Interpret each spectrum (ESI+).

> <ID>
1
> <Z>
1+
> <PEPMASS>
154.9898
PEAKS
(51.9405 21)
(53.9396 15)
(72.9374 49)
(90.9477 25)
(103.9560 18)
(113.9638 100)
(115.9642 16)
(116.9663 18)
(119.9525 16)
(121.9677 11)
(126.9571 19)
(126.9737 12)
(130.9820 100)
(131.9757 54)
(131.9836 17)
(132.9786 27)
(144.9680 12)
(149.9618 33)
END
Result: Likely inorganic or metal-containing ion. Estimated probability 0.80. Elutes at 0.3 min.

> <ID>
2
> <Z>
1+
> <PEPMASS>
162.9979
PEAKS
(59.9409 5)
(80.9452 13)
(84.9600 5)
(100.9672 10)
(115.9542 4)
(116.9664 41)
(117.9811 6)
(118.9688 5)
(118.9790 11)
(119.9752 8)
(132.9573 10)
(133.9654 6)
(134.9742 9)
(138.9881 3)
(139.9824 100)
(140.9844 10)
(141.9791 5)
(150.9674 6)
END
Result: Likely inorganic or metal-containing ion. Estimated probability 0.80. Elutes at 0.3 min.

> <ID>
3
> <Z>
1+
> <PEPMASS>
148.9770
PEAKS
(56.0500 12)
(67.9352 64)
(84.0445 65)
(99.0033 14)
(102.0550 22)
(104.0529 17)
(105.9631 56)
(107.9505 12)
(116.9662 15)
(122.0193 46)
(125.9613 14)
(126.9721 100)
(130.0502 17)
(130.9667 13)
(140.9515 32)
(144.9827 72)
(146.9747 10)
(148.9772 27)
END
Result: Likely inorganic or metal-containing ion. A better scan would help confirm this. Estimated probability 0.78. Elutes at 0.3 min.

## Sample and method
MS platform: Q-Exactive
Study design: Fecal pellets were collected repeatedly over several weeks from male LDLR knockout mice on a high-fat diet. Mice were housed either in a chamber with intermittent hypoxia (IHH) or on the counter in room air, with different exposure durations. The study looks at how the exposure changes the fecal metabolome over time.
Run type: blank
Dataset: Mouse Fecal Metabolites
